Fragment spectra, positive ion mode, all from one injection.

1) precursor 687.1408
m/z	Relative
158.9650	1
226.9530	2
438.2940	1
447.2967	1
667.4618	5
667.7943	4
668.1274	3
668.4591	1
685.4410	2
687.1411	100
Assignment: Likely inorganic or metal-containing ion. A better scan would help confirm this. Retention time: 690 s.

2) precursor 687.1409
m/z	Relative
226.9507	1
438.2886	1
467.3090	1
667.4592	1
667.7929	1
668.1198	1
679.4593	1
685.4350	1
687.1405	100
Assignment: Likely inorganic or metal-containing ion. A better scan would help confirm this. Retention time: 692 s.

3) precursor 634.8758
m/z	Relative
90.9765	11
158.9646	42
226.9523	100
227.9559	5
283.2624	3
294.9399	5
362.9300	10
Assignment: Likely inorganic or metal-containing ion. Retention time: 696 s.

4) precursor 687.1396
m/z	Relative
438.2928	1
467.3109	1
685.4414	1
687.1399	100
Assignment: Likely inorganic or metal-containing ion. A better scan would help confirm this. Retention time: 696 s.

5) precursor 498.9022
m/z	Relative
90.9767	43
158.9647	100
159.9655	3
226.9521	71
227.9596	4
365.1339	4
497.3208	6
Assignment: Reads as salt cluster ion (C7H3O10F6Na6+). Retention time: 697 s.

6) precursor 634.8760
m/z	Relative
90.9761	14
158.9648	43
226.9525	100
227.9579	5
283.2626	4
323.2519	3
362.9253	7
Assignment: Likely inorganic or metal-containing ion. Retention time: 702 s.

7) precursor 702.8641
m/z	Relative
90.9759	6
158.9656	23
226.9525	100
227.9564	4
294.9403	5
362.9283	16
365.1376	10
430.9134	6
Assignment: Reads as salt cluster ion (C7H14O21P2Na9+). Retention time: 709 s.

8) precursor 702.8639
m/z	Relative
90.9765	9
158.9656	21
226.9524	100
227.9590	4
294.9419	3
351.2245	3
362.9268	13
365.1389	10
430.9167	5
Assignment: Reads as salt cluster ion (C7H14O21P2Na9+). A better scan would help confirm this. Retention time: 710 s.

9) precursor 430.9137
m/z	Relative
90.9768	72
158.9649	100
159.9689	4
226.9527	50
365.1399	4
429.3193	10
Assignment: Likely inorganic or metal-containing ion. Retention time: 715 s.

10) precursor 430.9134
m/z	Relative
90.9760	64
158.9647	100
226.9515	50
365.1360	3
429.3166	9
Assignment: Likely inorganic or metal-containing ion. Retention time: 717 s.

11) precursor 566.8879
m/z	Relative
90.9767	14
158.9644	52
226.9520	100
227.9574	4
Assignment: Likely inorganic or metal-containing ion. Retention time: 721 s.

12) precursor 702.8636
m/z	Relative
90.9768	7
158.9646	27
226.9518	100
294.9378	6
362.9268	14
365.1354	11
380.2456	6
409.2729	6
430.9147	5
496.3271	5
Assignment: Reads as salt cluster ion (C7H14O21P2Na9+). Retention time: 722 s.

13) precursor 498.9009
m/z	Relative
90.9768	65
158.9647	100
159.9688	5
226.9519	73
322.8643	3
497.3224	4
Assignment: Reads as salt cluster ion (C7H3O10F6Na6+). Retention time: 728 s.

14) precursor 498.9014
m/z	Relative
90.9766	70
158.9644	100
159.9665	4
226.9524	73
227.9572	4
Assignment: Reads as salt cluster ion (C7H3O10F6Na6+). Retention time: 732 s.

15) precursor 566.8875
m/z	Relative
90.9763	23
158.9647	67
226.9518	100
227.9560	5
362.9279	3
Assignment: Likely inorganic or metal-containing ion. Retention time: 733 s.

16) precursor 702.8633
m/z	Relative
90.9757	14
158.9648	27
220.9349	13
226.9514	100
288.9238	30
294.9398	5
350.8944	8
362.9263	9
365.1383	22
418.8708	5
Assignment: Reads as salt cluster ion (C7H14O21P2Na9+). A better scan would help confirm this. Retention time: 734 s.

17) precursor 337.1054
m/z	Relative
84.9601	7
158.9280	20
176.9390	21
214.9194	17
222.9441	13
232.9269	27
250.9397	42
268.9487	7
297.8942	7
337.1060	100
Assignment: Ion formula probably C18H18NaO5+. Another ion of the same compound would help confirm this. Much of the strong signal is not assigned to this ion. Retention time: 736 s.

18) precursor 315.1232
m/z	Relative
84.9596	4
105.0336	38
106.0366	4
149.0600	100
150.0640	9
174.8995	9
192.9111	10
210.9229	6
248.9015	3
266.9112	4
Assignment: [M+H]+ of C18H18O5, probably Diethylene glycol dibenzoate, O=C(OCCOCCOC(=O)c1ccccc1)c1ccccc1. A better scan would help confirm this. Retention time: 749 s.
Chance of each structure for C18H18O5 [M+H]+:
- Diethylene glycol dibenzoate, O=C(OCCOCCOC(=O)c1ccccc1)c1ccccc1, p=0.74
- not listed, p=0.26

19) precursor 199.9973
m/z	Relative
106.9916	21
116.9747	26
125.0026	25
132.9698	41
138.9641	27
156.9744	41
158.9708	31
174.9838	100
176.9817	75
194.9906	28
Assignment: Likely inorganic or metal-containing ion. Retention time: 750 s.

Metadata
Source: Homo sapiens
Mass spectrometer: impact
Clinical group: type 1 diabetes
Method: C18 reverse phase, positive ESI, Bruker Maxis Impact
Material: feces
Extract: methanol-water (1:1)
Study: SEED Grants - - Fecal
Keywords: GNPS, SEED Grants, Metabolomics, Fecal
